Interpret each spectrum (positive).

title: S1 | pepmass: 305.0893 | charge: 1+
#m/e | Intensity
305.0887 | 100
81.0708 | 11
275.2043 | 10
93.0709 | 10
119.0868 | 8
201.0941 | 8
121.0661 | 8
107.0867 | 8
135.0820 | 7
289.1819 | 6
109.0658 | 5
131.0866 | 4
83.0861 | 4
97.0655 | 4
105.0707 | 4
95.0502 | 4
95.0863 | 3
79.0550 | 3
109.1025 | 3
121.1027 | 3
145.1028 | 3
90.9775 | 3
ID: Ion formula probably C16H14N2NaO3+. A better scan would help confirm this. Elutes at 3.6 min.

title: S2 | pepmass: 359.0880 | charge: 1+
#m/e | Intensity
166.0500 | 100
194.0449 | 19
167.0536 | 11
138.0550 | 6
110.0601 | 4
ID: Formula candidates: C14H19N2O7S+ (100% of fragment height). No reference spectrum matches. Elutes at 3.6 min.

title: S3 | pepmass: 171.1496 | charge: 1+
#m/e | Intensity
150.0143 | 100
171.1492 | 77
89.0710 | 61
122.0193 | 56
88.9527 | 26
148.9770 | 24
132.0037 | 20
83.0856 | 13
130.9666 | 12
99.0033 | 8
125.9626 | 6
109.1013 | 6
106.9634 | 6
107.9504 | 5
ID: Ion formula probably C9H19N2O+. The call may need more than this one scan. Much of the strong signal is not assigned to this ion. Elutes at 3.6 min.

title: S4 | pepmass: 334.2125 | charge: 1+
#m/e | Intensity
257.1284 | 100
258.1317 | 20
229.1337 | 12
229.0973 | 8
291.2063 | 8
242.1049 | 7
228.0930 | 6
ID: Ion formula probably C18H28N3O3+. Elutes at 3.6 min.
Peak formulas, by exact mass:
229.1337 C14H17N2O+
257.1284 C15H17N2O2+
291.2063 C17H27N2O2+

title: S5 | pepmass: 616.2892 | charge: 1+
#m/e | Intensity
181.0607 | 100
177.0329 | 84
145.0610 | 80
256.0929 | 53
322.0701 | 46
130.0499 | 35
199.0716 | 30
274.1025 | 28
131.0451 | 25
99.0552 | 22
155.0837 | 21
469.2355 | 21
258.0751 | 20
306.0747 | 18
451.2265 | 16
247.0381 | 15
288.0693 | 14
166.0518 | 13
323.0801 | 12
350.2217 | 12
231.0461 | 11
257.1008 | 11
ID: Low-mass fragments fit 130.0499 C5H8NO3+, 99.0552 C4H7N2O+. No confident formula. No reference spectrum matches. Elutes at 3.6 min.

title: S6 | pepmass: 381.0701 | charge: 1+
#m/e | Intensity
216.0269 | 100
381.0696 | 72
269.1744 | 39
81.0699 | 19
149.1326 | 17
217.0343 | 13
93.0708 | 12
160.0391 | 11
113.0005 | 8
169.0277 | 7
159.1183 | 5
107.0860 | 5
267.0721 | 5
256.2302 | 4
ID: Low-mass fragments fit 149.1326 C11H17+, 93.0708 C7H9+, 81.0699 C6H9+. No confident formula. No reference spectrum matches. Elutes at 3.6 min.

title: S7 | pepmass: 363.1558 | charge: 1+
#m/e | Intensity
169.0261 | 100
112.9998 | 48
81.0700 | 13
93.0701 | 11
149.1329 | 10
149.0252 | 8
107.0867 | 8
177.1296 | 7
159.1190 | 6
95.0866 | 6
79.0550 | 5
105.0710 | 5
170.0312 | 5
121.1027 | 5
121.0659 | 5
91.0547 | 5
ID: Ion formula probably C18H23N2O6+. The call may need more than this one scan. Much of the strong signal is not assigned to this ion. Elutes at 3.6 min.

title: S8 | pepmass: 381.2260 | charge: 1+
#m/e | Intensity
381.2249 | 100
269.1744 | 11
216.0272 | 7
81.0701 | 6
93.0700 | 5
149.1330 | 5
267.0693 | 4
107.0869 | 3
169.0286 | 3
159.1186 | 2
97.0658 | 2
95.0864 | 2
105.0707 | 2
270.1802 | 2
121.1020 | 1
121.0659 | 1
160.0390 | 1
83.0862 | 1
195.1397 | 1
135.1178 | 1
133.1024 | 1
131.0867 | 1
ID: Ion formula probably C21H33O6+. A better scan would help confirm this. Elutes at 3.6 min.
Peak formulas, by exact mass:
81.0701 C6H9+
83.0862 C6H11+
93.0700 C7H9+
95.0864 C7H11+
97.0658 C6H9O+
105.0707 C8H9+
121.0659 C8H9O+
121.1020 C9H13+
131.0867 C10H11+
133.1024 C10H13+
135.1178 C10H15+
149.1330 C11H17+
269.1744 C15H25O4+
381.2249 C21H33O6+ precursor

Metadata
Organism: Zea mays
Acquired on: Q-Exactive
Preparation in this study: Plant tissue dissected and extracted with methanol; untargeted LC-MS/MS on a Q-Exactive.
Extract: methanol
Treatment: untreated control
Material: corn plant tissue
Study: Corn-Bacillus Interaction V
